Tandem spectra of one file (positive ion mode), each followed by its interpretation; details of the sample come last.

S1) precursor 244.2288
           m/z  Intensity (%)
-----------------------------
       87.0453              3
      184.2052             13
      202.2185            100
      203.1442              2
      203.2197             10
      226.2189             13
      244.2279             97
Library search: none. Tentative formulas, best first: C14H30NO2+, score 0.59. Top candidate: [M+H]+ of C14H29NO2. Under C14H30NO2+: fragment formulas: 226.2189 C14H28NO+, 202.2185 C12H28NO+. Precursor loses H2O to 226.2189, C2H2O to 202.2185. tR 240 s.

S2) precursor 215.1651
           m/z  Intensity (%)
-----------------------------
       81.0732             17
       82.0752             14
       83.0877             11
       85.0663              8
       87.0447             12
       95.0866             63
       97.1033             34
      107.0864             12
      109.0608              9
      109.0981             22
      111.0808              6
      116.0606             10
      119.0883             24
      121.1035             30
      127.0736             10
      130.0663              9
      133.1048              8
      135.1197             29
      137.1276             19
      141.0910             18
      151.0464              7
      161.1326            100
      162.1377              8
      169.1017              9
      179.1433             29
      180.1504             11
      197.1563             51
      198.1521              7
Composition C12H23O3+; not identified further. Another ion of the same compound would help confirm this. tR 235 s.

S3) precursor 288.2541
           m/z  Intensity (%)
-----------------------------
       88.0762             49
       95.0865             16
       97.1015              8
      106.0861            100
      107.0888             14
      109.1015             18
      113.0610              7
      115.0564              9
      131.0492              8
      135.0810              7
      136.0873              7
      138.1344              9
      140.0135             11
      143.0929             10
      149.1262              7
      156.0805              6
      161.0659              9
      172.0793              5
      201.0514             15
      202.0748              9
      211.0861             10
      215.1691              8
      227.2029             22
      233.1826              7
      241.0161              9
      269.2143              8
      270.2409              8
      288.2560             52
[M+H]+ of C16H33NO3; a weak lead is Lauryl diethanolamide, CCCCCCCCCCCC(=O)N(CCO)CCO or something close to it. Class: Fatty Acyls. tR 236 s.
Peak formulas, by exact mass: 288.2560 precursor; 227.2029 C14H27O2+ loss of C2H7NO; 135.0810 C9H11O+; 113.0610 C6H9O2+; 109.1015 C8H13+; 106.0861 C4H12NO2+; 97.1015 C7H13+; 95.0865 C7H11+; 88.0762 C4H10NO+
Ranked candidates for C16H33NO3 [M+H]+: Lauryl diethanolamide, CCCCCCCCCCCC(=O)N(CCO)CCO, p=0.58; not listed, p=0.42

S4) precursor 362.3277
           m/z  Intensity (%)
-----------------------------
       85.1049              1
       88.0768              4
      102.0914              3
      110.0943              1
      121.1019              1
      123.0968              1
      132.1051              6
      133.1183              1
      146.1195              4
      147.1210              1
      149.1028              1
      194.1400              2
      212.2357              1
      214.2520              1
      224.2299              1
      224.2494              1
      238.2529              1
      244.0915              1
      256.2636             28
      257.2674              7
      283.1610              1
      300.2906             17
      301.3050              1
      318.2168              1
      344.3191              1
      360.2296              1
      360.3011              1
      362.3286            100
C20H44NO4+; most likely C20H43NO4 as [M+H]+. No structure assigned. tR 248 s.
Peak formulas, by exact mass: 362.3286 precursor; 344.3191 C20H42NO3+ loss of H2O; 300.2906 C18H38NO2+ loss of C2H6O2; 256.2636 C16H34NO+; 194.1400 C8H20NO4+; 102.0914 C5H12NO+; 88.0768 C4H10NO+
Ranked candidates for C20H43NO4 [M+H]+: CCCCCCCCCCCCN(CCO)CCOCCOCCO (in silico), p=0.15; CCCCCCCCCCCCN(CCOCCO)CCOCCO, p=0.06; not listed, p=0.79

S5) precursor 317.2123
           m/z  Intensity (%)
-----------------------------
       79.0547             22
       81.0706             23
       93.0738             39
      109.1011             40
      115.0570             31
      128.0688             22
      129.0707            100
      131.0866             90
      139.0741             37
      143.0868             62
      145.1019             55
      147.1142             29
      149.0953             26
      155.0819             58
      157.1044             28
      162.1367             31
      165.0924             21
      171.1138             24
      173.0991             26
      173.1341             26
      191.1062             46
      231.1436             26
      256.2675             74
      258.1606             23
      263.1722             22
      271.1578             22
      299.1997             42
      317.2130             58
C20H29O3+; most likely C20H28O3 as [M+H]+. No structure assigned. tR 243 s.

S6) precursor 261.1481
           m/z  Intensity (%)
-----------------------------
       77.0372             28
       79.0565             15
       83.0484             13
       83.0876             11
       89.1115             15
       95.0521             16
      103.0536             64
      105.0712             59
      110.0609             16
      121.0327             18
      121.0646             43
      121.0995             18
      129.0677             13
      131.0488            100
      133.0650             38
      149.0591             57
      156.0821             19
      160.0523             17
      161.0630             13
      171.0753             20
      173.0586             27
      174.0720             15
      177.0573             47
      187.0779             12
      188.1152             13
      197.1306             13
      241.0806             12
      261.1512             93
Composition C16H21O3+; not identified further. This scan alone may not settle the call. tR 238 s.

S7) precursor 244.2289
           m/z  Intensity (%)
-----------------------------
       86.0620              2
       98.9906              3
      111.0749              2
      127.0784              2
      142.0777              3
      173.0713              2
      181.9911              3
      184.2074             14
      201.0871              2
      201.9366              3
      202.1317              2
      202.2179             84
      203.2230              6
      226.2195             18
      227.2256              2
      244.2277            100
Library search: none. Tentative formulas, best first: C14H30NO2+, score 0.51. Top candidate: [M+H]+ of C14H29NO2. Under C14H30NO2+: fragments: 202.2179 C12H28NO+, 184.2074 C12H26N+. Precursor loses H2O to 226.2195, C2H2O to 202.2179, C2H4O2 to 184.2074. tR 241 s.

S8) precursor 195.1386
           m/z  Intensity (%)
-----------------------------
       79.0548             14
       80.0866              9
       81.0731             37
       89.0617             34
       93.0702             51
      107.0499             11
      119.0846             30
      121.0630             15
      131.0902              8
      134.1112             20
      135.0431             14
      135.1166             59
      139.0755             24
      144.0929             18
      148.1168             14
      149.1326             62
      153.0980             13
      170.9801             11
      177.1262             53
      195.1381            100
C12H19O2+; most likely C12H18O2 as [M+H]+. No structure assigned. tR 247 s.

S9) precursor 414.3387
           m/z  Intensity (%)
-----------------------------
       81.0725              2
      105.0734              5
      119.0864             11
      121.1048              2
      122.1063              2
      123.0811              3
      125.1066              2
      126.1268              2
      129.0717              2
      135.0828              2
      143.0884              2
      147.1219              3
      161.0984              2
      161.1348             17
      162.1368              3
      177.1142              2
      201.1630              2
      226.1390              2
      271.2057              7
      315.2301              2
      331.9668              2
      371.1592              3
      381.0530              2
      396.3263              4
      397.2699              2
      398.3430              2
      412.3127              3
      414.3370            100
Best ion formula, uncertain: C27H44NO2+. tR 242 s.

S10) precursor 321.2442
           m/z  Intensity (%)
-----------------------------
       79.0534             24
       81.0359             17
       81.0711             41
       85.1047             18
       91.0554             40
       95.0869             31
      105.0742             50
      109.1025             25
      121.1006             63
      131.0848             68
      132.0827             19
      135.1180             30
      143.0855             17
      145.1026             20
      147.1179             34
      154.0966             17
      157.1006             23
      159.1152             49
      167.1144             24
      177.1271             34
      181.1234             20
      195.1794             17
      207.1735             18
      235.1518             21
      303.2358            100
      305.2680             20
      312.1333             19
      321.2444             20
Composition C20H33O3+; not identified further. tR 241 s.

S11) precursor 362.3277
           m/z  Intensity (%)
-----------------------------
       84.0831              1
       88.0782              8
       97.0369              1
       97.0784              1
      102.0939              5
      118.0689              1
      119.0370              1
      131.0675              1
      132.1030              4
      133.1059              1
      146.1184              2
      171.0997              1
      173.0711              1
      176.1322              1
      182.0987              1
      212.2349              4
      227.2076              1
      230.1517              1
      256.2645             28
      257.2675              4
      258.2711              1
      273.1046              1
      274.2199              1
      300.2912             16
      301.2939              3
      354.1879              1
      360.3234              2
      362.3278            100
C20H44NO4+; most likely C20H43NO4 as [M+H]+. No structure assigned. This scan alone may not settle the call. tR 247 s.
Peak formulas, by exact mass: 362.3278 precursor; 300.2912 C18H38NO2+ loss of C2H6O2; 256.2645 C16H34NO+; 146.1184 C7H16NO2+; 132.1030 C6H14NO2+
Ranked candidates for C20H43NO4 [M+H]+: CCCCCCCCCCCCN(CCO)CCOCCOCCO (in silico), p=0.14; CCCCCCCCCCCCN(CCOCCO)CCOCCO, p=0.05; not listed, p=0.81

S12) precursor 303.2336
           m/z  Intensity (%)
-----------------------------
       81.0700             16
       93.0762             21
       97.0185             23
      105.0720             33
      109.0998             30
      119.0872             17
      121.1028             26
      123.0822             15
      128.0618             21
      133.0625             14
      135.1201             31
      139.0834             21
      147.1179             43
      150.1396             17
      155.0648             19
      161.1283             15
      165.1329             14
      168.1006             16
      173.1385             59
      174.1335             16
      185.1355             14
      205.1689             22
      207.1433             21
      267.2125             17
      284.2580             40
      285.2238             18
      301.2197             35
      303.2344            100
Best ion formula, uncertain: C20H31O2+. Much of the strong signal is not assigned to this ion. tR 241 s.

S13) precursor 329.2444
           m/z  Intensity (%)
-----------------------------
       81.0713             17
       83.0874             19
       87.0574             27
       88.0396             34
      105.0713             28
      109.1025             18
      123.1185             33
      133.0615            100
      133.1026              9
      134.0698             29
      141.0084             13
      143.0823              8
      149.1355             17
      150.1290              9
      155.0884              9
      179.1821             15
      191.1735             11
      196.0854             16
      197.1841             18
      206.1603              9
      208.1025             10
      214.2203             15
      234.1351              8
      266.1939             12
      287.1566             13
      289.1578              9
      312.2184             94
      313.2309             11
C17H33N2O4+; most likely C17H32N2O4 as [M+H]+. No structure assigned. tR 235 s.
Peak formulas, by exact mass: 312.2184 C17H30NO4+ loss of NH3; 150.1290 C10H16N+; 143.0823 C6H11N2O2+; 133.1026 C10H13+; 133.0615 C4H9N2O3+; 123.1185 C9H15+; 109.1025 C8H13+; 105.0713 C8H9+; 88.0396 C3H6NO2+; 81.0713 C6H9+

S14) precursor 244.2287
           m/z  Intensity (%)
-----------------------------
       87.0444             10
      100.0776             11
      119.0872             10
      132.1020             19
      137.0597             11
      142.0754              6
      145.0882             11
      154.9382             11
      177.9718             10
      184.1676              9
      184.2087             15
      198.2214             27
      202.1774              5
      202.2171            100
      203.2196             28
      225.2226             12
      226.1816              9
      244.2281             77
Best ion formula, uncertain: C14H30NO2+. This scan alone may not settle the call. tR 241 s.
Peak formulas, by exact mass: 244.2281 precursor; 202.2171 C12H28NO+ loss of C2H2O; 132.1020 C6H14NO2+; 119.0872 C9H11+; 87.0444 C4H7O2+

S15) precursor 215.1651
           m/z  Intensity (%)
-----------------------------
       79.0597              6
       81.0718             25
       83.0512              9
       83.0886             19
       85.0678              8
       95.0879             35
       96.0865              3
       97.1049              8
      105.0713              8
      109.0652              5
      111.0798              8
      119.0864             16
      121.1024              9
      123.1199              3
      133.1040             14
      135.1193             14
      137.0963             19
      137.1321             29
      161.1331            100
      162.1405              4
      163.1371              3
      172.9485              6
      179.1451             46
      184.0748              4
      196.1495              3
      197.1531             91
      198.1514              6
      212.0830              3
Composition C12H23O3+; not identified further. Another ion of the same compound would help confirm this. tR 235 s.

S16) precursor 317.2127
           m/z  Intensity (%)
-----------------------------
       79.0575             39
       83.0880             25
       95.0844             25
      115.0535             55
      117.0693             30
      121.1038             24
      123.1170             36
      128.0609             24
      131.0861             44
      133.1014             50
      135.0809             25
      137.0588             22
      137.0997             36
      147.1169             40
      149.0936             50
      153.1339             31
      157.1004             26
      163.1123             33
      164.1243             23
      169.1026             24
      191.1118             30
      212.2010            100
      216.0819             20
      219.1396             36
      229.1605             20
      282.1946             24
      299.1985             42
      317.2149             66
C20H29O3+; most likely C20H28O3 as [M+H]+. No structure assigned. tR 236 s.

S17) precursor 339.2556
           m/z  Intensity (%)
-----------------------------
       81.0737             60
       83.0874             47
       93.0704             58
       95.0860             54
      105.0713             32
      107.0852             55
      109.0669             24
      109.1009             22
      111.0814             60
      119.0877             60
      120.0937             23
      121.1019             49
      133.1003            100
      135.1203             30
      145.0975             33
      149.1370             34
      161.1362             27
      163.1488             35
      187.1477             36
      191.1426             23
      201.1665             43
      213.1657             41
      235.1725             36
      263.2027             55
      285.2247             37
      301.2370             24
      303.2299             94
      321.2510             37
Best ion formula, uncertain: C20H35O4+. tR 240 s.

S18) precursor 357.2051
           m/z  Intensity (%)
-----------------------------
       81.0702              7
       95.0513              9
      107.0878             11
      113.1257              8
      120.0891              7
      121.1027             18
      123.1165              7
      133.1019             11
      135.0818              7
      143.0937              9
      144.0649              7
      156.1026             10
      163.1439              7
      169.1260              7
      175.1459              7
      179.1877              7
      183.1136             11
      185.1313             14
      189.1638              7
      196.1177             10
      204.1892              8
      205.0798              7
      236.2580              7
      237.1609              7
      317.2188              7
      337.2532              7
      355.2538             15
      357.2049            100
Best ion formula, uncertain: C20H30NaO4+. tR 243 s.

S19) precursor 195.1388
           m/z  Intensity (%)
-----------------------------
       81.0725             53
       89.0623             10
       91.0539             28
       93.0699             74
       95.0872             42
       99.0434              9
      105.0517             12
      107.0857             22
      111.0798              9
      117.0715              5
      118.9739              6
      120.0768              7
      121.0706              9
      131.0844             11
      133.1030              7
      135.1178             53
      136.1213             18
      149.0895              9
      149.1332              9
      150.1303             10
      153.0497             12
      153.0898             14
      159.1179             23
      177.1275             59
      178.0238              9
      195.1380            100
C12H19O2+; most likely C12H18O2 as [M+H]+. No structure assigned. This scan alone may not settle the call. tR 245 s.
Peak formulas, by exact mass: 195.1380 precursor; 177.1275 C12H17O+ loss of H2O; 159.1179 C12H15+ loss of 2 H2O; 149.1332 C11H17+ loss of CH2O2; 135.1178 C10H15+ loss of C2H4O2; 117.0715 C9H9+ loss of C3H10O2; 107.0857 C8H11+ loss of C4H8O2; 93.0699 C7H9+; 91.0539 C7H7+
Ranked candidates for C12H18O2 [M+H]+: C=C(C)C1CC=C(C)C(OC(C)=O)C1, p=0.25; not listed, p=0.75

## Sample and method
Sample origin: Homo sapiens
Mass spectrometer: maXis
Preparation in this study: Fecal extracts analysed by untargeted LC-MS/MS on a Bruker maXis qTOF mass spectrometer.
Sample metadata: material: feces; method: maXis qTOF LC-MS/MS; plant types per week: fewer than 5
Dataset: Feature-Based Molecular Networking Workshop - American Gut subset with metadata for plant consumption
MassIVE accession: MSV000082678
